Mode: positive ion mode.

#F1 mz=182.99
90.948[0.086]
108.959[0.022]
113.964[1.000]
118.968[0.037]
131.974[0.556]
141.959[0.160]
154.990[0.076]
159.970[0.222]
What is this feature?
Likely inorganic or metal-containing ion. Eluted at 10.8 min.

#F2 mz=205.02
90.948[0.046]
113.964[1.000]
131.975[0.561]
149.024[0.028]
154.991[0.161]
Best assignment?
Likely inorganic or metal-containing ion. Eluted at 10.8 min.

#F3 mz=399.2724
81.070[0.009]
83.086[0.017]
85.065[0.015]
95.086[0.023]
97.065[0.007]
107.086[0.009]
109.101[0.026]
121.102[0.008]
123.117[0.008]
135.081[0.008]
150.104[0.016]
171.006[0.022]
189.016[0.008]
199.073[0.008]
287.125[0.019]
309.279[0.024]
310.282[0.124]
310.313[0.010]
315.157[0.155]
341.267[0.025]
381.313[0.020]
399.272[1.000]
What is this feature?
Low-mass fragments fit 135.081 C9H11O+, 121.102 C9H13+, 109.101 C8H13+, 107.086 C8H11+, 95.086 C7H11+, 85.065 C5H9O+, 83.086 C6H11+, 81.070 C6H9+. No formula scored well. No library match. Eluted at 10.8 min.

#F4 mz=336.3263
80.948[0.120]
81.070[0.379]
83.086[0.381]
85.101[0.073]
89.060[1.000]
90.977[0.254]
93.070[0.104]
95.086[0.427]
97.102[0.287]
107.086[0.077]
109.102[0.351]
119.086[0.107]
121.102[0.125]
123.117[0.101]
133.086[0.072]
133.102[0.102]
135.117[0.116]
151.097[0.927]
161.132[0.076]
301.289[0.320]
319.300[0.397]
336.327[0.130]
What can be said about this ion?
Low-mass fragments fit 135.117 C10H15+, 133.102 C10H13+, 133.086 C6H13O3+, 123.117 C9H15+, 121.102 C9H13+, 119.086 C9H11+, 109.102 C8H13+, 107.086 C8H11+, 97.102 C7H13+, 95.086 C7H11+, 93.070 C7H9+, 89.060 C4H9O2+, 85.101 C6H13+, 83.086 C6H11+, 81.070 C6H9+. No formula scored well. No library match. Eluted at 10.9 min.

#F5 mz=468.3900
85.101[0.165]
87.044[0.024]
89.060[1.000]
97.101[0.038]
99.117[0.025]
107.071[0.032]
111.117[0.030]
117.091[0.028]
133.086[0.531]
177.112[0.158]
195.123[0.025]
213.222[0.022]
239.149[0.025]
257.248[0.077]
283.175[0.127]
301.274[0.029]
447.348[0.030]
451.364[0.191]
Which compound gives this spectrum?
Low-mass fragments fit 133.086 C6H13O3+, 89.060 C4H9O2+, 85.101 C6H13+. No formula scored well. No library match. Eluted at 10.9 min.

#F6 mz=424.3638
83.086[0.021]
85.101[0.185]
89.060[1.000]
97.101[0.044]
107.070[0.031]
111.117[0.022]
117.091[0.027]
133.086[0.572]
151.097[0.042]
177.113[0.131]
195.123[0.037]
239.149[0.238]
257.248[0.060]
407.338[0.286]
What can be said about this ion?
Low-mass fragments fit 133.086 C6H13O3+, 89.060 C4H9O2+, 85.101 C6H13+. No formula scored well. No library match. Eluted at 10.9 min.

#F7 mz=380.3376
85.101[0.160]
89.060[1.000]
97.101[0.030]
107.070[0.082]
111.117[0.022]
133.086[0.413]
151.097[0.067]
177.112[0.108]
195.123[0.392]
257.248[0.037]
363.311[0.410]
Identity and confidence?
Low-mass fragments fit 133.086 C6H13O3+, 107.070 C4H11O3+, 89.060 C4H9O2+, 85.101 C6H13+. No formula scored well. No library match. Eluted at 10.9 min.

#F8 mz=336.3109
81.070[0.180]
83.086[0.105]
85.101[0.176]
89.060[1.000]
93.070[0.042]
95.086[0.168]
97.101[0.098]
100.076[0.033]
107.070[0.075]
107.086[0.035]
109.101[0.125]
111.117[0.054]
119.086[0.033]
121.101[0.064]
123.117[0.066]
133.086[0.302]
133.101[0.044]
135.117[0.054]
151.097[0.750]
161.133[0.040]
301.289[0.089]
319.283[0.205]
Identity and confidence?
Low-mass fragments fit 151.097 C6H15O4+, 135.117 C10H15+, 133.086 C6H13O3+, 123.117 C9H15+, 121.101 C9H13+, 111.117 C8H15+, 109.101 C8H13+, 107.070 C4H11O3+, 97.101 C7H13+, 95.086 C7H11+, 89.060 C4H9O2+, 85.101 C6H13+, 83.086 C6H11+, 81.070 C6H9+. No formula scored well. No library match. Eluted at 10.9 min.

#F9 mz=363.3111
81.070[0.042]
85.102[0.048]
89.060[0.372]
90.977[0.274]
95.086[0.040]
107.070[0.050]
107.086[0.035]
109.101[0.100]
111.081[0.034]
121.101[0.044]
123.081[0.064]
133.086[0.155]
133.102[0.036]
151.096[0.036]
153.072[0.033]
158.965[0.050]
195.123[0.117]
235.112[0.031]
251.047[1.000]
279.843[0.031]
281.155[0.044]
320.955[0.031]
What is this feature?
Low-mass fragments fit 133.086 C6H13O3+, 123.081 C8H11O+, 109.101 C8H13+, 107.070 C4H11O3+, 89.060 C4H9O2+. No formula scored well. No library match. Eluted at 10.9 min.

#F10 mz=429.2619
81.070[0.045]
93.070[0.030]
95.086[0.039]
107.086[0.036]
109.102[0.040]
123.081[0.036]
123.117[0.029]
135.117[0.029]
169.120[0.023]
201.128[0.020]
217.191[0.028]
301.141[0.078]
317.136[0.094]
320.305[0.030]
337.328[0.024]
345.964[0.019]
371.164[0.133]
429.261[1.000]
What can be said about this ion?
Low-mass fragments fit 135.117 C10H15+, 123.117 C9H15+, 123.081 C8H11O+, 109.102 C8H13+, 107.086 C8H11+, 95.086 C7H11+, 93.070 C7H9+, 81.070 C6H9+. No formula scored well. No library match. Eluted at 11.0 min.

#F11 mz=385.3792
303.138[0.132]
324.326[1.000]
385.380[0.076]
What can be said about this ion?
No formula scored well. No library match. Eluted at 11.0 min.

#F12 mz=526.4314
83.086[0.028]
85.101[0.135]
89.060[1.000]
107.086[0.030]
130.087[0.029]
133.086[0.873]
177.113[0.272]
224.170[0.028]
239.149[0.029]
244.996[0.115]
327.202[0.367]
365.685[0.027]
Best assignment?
Low-mass fragments fit 133.086 C6H13O3+, 89.060 C4H9O2+, 85.101 C6H13+. No formula scored well. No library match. Eluted at 11.0 min.

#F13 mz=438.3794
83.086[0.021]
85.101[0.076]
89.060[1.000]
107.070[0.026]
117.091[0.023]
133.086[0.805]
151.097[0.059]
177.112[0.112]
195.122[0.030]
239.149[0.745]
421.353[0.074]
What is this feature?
Low-mass fragments fit 133.086 C6H13O3+, 89.060 C4H9O2+, 85.101 C6H13+. No formula scored well. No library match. Eluted at 11.0 min.

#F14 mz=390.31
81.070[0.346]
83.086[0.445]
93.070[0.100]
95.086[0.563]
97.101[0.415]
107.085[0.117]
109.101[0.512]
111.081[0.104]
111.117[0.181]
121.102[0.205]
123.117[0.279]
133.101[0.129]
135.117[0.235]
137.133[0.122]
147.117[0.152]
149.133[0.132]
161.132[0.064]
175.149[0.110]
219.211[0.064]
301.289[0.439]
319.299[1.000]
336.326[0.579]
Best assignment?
Low-mass fragments fit 161.132 C12H17+, 149.133 C11H17+, 147.117 C11H15+, 137.133 C10H17+, 135.117 C10H15+, 133.101 C10H13+, 123.117 C9H15+, 121.102 C9H13+, 111.117 C8H15+, 111.081 C7H11O+, 109.101 C8H13+, 107.085 C8H11+, 97.101 C7H13+, 95.086 C7H11+, 93.070 C7H9+, 83.086 C6H11+, 81.070 C6H9+. No formula scored well. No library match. Eluted at 11.1 min.

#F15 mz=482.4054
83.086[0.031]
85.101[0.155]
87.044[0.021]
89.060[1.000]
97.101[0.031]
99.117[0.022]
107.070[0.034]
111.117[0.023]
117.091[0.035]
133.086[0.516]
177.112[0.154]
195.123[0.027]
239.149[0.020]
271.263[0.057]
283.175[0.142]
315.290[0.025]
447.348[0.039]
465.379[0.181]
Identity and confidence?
Low-mass fragments fit 133.086 C6H13O3+, 89.060 C4H9O2+, 85.101 C6H13+. No formula scored well. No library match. Eluted at 11.1 min.

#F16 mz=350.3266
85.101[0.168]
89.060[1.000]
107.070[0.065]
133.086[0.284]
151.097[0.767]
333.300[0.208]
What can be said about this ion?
Low-mass fragments fit 151.097 C6H15O4+, 133.086 C6H13O3+, 107.070 C4H11O3+, 89.060 C4H9O2+, 85.101 C6H13+. No formula scored well. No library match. Eluted at 11.1 min.

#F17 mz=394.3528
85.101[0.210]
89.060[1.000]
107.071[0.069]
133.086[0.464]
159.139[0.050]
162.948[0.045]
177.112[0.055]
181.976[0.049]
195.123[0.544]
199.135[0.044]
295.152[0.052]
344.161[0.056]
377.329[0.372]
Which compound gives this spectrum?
Low-mass fragments fit 107.071 C4H11O3+, 89.060 C4H9O2+, 85.101 C6H13+. No formula scored well. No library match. Eluted at 11.1 min.

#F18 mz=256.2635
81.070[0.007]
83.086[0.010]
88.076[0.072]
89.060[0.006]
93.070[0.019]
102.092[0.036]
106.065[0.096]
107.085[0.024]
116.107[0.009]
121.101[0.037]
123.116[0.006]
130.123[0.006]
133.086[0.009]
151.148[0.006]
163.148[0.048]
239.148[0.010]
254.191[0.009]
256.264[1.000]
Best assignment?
Low-mass fragments fit 130.123 C7H16NO+, 116.107 C6H14NO+, 102.092 C5H12NO+, 88.076 C4H10NO+, 83.086 C6H11+. No formula scored well. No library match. Eluted at 11.2 min.

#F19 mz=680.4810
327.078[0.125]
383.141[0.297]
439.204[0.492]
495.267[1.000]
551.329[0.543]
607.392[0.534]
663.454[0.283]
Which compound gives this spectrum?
No formula scored well. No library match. Eluted at 11.2 min.

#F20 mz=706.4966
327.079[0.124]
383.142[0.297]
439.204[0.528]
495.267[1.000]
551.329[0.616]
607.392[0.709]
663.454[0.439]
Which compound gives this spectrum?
No formula scored well. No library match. Eluted at 11.2 min.

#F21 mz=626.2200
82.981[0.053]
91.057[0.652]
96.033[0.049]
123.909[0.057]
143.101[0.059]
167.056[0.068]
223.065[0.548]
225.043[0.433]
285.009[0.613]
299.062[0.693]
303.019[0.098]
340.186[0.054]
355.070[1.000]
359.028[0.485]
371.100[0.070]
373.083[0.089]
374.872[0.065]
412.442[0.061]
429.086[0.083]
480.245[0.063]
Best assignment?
Likely siloxane background ion. Eluted at 11.2 min.

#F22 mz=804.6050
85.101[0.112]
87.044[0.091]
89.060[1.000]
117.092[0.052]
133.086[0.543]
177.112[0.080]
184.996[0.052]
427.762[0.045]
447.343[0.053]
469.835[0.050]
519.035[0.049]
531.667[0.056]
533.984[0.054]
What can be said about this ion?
Low-mass fragments fit 133.086 C6H13O3+, 117.092 C6H13O2+, 89.060 C4H9O2+, 87.044 C4H7O2+, 85.101 C6H13+. No formula scored well. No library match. Eluted at 11.2 min.

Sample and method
Mass spectrometer: Q-Exactive
Extract: unfiltered
Material: culture dissolved organic matter
Run type: medium control
Data set: Pseudonitzschia Metabolomes
Accession: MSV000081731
